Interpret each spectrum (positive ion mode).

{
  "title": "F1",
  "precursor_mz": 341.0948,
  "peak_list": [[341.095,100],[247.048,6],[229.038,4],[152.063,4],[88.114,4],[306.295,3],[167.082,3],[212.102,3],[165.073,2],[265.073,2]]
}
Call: No confident formula. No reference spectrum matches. Observed at 138 s.

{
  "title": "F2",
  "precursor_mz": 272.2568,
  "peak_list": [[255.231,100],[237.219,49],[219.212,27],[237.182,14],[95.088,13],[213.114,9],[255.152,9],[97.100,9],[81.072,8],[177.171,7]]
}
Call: Mass differences fit NH3 to 255.231. No confident formula. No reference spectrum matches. Observed at 145 s.

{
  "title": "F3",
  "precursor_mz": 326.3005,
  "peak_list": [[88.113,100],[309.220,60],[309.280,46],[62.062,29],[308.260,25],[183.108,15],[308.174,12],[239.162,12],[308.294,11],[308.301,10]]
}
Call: Low-mass fragments fit 88.113 C5H14N+. No confident formula. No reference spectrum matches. Observed at 143 s.

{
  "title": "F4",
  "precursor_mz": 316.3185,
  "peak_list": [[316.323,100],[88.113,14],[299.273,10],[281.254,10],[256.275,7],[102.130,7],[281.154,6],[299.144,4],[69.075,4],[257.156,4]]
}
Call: Low-mass fragments fit 88.113 C5H14N+. No confident formula. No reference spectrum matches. Observed at 155 s.

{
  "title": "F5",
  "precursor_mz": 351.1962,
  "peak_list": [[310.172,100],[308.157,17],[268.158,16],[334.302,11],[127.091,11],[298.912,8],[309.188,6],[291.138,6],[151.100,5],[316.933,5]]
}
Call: Tentative composition C21H24FN4+. (p = 0.52). Observed at 135 s.
Annotated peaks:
- m/z 308.157 C19H19FN3+ (loss of C2H5N)
- m/z 310.172 C19H21FN3+ (loss of C2H3N)

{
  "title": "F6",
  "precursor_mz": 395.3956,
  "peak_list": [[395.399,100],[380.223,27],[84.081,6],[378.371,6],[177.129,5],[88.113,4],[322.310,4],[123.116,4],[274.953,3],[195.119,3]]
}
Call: Mass differences fit NH3 to 378.371. Low-mass fragments fit 84.081 C5H10N+. No confident formula. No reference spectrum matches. Observed at 156 s.

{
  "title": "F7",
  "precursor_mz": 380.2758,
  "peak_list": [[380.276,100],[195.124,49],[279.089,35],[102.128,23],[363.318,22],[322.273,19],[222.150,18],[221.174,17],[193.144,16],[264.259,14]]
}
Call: Low-mass fragments fit 102.128 C6H16N+. No confident formula. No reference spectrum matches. Observed at 138 s.

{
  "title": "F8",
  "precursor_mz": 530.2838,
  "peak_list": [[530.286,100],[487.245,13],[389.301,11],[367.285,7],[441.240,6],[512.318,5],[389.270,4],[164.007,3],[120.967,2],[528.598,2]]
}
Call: Likely formula C24H46NO8P ([M+Na]+, ion C24H46NNaO8P+). Likely class: Glycerophospholipids. (p = 0.80). Observed at 110 s.
Annotated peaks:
- m/z 367.285 C22H39O4+
- m/z 389.301 C23H42NaO3+
- m/z 487.245 C22H41NaO8P+ (loss of C2H5N)
- m/z 530.286 C24H46NNaO8P+ precursor

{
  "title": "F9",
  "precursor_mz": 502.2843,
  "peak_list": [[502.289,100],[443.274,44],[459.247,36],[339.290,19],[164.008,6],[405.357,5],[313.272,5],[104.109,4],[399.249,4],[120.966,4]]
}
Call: Composition C23H46NNaO7P+; not identified further. Likely class: Glycerophospholipids. (p = 1.00). Observed at 99 s.
Annotated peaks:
- m/z 164.008 C2H8NNaO4P+
- m/z 313.272 C19H37O3+
- m/z 339.290 C21H39O3+
- m/z 459.247 C21H41NaO7P+ (loss of C2H5N)
- m/z 502.289 C23H46NNaO7P+ precursor

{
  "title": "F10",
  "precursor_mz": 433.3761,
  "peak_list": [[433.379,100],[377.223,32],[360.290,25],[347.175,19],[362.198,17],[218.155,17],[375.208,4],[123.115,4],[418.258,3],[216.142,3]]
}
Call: Tentative composition C27H49N2O2+. This scan alone may not settle the call. Observed at 156 s.

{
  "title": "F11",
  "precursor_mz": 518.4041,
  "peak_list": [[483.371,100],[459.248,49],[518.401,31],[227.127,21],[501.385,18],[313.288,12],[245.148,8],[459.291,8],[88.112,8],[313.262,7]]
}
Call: Mass differences fit H2O + NH3 to 483.371. Low-mass fragments fit 88.112 C5H14N+. No confident formula. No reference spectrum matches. Observed at 149 s.

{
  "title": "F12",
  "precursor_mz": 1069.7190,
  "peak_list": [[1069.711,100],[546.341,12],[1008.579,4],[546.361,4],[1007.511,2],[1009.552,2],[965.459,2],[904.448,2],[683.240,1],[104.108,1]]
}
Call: Tentative composition C52H108N2NaO14P2+. Another ion of the same compound would help confirm this. Observed at 149 s.

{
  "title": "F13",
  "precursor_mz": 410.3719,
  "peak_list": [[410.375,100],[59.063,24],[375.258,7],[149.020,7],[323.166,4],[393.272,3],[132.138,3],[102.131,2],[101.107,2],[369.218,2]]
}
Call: Low-mass fragments fit 132.138 C7H18NO+, 101.107 C5H13N2+. No confident formula. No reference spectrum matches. Observed at 119 s.

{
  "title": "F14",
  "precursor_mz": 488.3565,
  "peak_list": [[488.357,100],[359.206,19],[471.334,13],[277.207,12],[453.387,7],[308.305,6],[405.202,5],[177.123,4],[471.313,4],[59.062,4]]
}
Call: Mass differences fit NH3 to 471.334. No confident formula. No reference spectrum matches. Observed at 92 s.

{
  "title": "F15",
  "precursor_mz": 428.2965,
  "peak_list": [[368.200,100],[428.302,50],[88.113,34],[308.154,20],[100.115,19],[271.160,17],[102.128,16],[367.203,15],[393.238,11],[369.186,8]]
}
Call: Low-mass fragments fit 102.128 C6H16N+, 88.113 C5H14N+. No confident formula. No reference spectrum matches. Observed at 94 s.

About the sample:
Organism or sample type: Mus musculus
Run details: material: sciatic nerve; enos background: +/+; health: diabetic; genotype: db/db
Study: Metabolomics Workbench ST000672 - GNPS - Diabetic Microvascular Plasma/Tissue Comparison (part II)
